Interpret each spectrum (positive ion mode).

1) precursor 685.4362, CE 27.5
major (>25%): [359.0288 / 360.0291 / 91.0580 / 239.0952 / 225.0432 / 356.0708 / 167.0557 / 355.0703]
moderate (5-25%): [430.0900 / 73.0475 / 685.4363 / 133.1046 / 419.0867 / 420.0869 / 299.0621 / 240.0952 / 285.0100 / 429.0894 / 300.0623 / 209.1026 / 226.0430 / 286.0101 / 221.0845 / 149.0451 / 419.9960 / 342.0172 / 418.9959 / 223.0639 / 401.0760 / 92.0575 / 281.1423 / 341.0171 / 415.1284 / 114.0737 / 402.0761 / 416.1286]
The ion is C42H63NaO4P+. This ion alone may not settle the call. The spectrum may be mixed. Retention 720 s.

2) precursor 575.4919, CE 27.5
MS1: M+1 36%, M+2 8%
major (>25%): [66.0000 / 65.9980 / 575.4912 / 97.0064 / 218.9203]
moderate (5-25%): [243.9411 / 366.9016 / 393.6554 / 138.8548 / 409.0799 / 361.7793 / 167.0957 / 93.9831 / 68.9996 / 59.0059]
The ion is C34H68KN2O2+. This ion alone may not settle the call. Some main peaks are unassigned, so the spectrum may be mixed. Retention 722 s.

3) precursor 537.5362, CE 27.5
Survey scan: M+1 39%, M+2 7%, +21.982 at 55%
major (>25%): [282.2794 [C18H36NO+] / 299.3060 [C18H39N2O+] / 281.2954 [C18H37N2+]]
Likely N-[2-(hexadecanoylamino)ethyl]hexadecanamide, CCCCCCCCCCCCCCCC(=O)NCCNC(=O)CCCCCCCCCCCCCCC or a close isomer (C34H68N2O2, [M+H]+). Likely class: Fatty Acyls. Estimated probability 0.73. Retention 716 s.
Possible structures for C34H68N2O2 [M+H]+ (probability): N-[2-(hexadecanoylamino)ethyl]hexadecanamide, CCCCCCCCCCCCCCCC(=O)NCCNC(=O)CCCCCCCCCCCCCCC (0.73) | 2-hexyl-N-[2-(2-hexyldecanoylamino)ethyl]decanamide, CCCCCCCCC(CCCCCC)C(=O)NCCNC(=O)C(CCCCCC)CCCCCCCC (0.04) | other (0.23)

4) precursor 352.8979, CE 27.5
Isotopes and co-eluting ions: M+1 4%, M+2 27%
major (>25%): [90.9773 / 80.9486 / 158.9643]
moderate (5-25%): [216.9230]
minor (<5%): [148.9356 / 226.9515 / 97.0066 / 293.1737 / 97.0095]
Reads as inorganic or metal-containing ion. Estimated probability 0.80. Retention 728 s.

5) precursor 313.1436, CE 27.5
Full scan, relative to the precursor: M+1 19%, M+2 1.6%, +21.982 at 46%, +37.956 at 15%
major (>25%): [91.0549 [C7H7+] / 149.0236 [C8H5O3+]]
moderate (5-25%): [159.0208 / 215.0836 / 209.0812 [C11H13O4+]]
minor (<5%): [191.0706 [C11H11O3+] / 59.0500 / 275.1412 / 219.0784 / 57.0707]
Likely Benzyl butyl phthalate, CCCCOC(=O)c1ccccc1C(=O)OCc1ccccc1 or a close isomer (C19H20O4, [M+H]+). Likely class: Benzene and substituted derivatives. Estimated probability 0.83. Retention 722 s.
Possible structures for C19H20O4 [M+H]+ (probability): Benzyl butyl phthalate, CCCCOC(=O)c1ccccc1C(=O)OCc1ccccc1 (0.83) | other (0.17)

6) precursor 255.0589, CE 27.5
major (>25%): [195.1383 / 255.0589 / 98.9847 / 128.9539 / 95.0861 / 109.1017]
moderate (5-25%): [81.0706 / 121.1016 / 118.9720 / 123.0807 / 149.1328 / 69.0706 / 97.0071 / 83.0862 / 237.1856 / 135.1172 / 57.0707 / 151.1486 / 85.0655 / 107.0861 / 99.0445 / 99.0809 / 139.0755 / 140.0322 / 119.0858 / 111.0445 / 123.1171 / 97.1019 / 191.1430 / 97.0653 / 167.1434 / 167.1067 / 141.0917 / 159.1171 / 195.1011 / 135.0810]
Small ions: 99.0445 C5H7O2+. The spectrum may be mixed. Retention 727 s.

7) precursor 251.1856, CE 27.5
major (>25%): [98.9847 / 59.0500 [C3H7O+] / 101.0966 [C6H13O+]]
moderate (5-25%): [159.0420 / 117.0914 [C6H13O2+] / 153.0701 / 149.0235 / 57.0343 [C3H5O+] / 89.0604 [C4H9O2+] / 233.0364 / 83.0861 [C6H11+]]
minor (<5%): [95.0497 [C6H7O+] / 97.0090 / 174.9924 / 97.0055 / 233.1903 / 191.1047 / 99.0809 / 195.1148 / 57.0708 / 119.1070 / 191.1430 / 137.0964 / 75.0447 / 228.8687 / 121.1015 / 116.9952 / 61.0656 / 135.1170 / 53.0393 / 175.1329 / 133.0862 / 177.1278 / 123.0806]
Likely formula C12H26O5 ([M+H]+, ion C12H27O5+). Likely class: Organooxygen compounds. Estimated probability 0.98. The spectrum may be mixed. Retention 729 s.
Possible structures for C12H26O5 [M+H]+ (probability): Tetrapropylene glycol, CC(O)COC(C)COC(C)COC(C)CO (0.31) | 1-[2-[2-(2-hydroxypropoxy)propoxy]propoxy]propan-2-ol, CC(O)COCC(C)OCC(C)OCC(C)O (0.06) | 3-[3-[3-(3-hydroxypropoxy)propoxy]propoxy]propan-1-ol, OCCCOCCCOCCCOCCCO (0.05) | CC(O)COC(C)COCC(C)OCC(C)O (0.03) | other (0.55)

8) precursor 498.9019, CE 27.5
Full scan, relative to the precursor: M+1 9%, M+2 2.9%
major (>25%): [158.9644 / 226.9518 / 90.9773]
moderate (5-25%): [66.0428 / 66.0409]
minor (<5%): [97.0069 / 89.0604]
Likely salt cluster ion: C7H3O10F6Na6+. Estimated probability 0.96. Retention 726 s.

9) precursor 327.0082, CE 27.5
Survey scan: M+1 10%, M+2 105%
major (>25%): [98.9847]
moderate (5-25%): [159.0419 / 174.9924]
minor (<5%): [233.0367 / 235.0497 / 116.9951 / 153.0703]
Tentative composition C9H19Cl3O4P+. Retention 722 s.

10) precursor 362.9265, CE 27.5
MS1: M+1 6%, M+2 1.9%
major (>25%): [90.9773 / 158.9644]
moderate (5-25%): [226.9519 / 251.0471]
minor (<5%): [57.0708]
Likely salt cluster ion: C5H5O10Na6+. Estimated probability 0.94. Retention 720 s.

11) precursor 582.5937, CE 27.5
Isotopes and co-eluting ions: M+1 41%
major (>25%): [282.2795 [C18H36NO+] / 299.3061 [C18H39N2O+] / 281.2955 [C18H37N2+]]
moderate (5-25%): [537.5363 [C34H69N2O2+ loss of C2H7N]]
minor (<5%): [65.9383]
Tentatively N-[2-(hexadecanoylamino)ethyl]octadecanamide, CCCCCCCCCCCCCCCCCC(=O)NCCNC(=O)CCCCCCCCCCCCCCC or a related isomer (C36H72N2O2, [M+NH4]+). Estimated probability 0.65. Retention 717 s.
Possible structures for C36H72N2O2 [M+NH4]+ (probability): N-[2-(hexadecanoylamino)ethyl]octadecanamide, CCCCCCCCCCCCCCCCCC(=O)NCCNC(=O)CCCCCCCCCCCCCCC (0.65) | other (0.35)

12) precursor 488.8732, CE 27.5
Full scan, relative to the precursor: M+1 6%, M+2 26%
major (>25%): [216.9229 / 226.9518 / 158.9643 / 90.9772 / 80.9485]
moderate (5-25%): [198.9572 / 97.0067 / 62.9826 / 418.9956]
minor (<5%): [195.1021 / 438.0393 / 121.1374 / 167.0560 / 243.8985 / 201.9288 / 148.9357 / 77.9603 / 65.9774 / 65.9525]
Reads as inorganic or metal-containing ion. Estimated probability 0.80. Retention 729 s.

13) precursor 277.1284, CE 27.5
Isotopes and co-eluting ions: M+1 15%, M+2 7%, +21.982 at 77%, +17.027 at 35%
major (>25%): [157.0499 [C7H9O4+]]
moderate (5-25%): [217.1076 [C10H17O5+ loss of C2H4O2] / 133.0500 [C5H9O4+] / 82.9456 / 97.0080 / 80.9486]
minor (<5%): [149.0238 [C8H5O3+] / 129.0187 / 90.9774 / 185.0449 / 105.0188]
Likely Triethyl citrate, CCOC(=O)CC(O)(CC(=O)OCC)C(=O)OCC (C12H20O7, [M+H]+). Likely class: Carboxylic acids and derivatives. Estimated probability 0.89. Retention 724 s.
Possible structures for C12H20O7 [M+H]+ (probability): Triethyl citrate, CCOC(=O)CC(O)(CC(=O)OCC)C(=O)OCC (0.89) | other (0.11)

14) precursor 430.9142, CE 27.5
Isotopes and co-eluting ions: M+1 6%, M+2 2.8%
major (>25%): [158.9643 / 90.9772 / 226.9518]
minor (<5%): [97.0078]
Likely salt cluster ion: C6H6O12Na7+. Estimated probability 0.84. Retention 720 s.

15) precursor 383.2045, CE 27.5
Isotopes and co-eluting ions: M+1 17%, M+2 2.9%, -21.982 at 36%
major (>25%): [383.2045 [precursor]]
moderate (5-25%): [327.1416 [C14H24NaO7+ loss of C4H8] / 267.1206 [C12H20NaO5+] / 97.0065]
minor (<5%): [281.1361 [C13H22NaO5+] / 225.0916 / 201.9689 / 230.0362 / 95.9053 / 97.0022 / 110.8949]
Tentatively Tributyl citrate, CCCCOC(=O)CC(O)(CC(=O)OCCCC)C(=O)OCCCC (C18H32O7, [M+Na]+). Likely class: Carboxylic acids and derivatives. This scan alone may not settle the call. Estimated probability 0.60. Retention 729 s.
Possible structures for C18H32O7 [M+Na]+ (probability): Tributyl citrate, CCCCOC(=O)CC(O)(CC(=O)OCCCC)C(=O)OCCCC (0.60) | tris(2-methylpropyl) 2-hydroxypropane-1,2,3-tricarboxylate, CC(C)COC(=O)CC(O)(CC(=O)OCC(C)C)C(=O)OCC(C)C (0.17) | dibutyl 2-(1-butylperoxyethenyl)-2-hydroxybutanedioate, C=C(OOCCCC)C(O)(CC(=O)OCCCC)C(=O)OCCCC (0.04) | other (0.19)

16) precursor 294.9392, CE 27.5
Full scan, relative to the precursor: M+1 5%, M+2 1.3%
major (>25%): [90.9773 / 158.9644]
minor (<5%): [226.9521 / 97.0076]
Reads as inorganic or metal-containing ion. Estimated probability 0.80. Retention 720 s.

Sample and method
Sample origin: Homo sapiens
Acquired on: Thermo Q Exactive Orbitrap
Sample metadata: strain: TERT-hWA; material: Adipocyte spheroids; method: ACN phase; reversed phase C18; positive mode; treatment: adipogenic differentiation cocktail; extract: ACN phase; time: day 6
Data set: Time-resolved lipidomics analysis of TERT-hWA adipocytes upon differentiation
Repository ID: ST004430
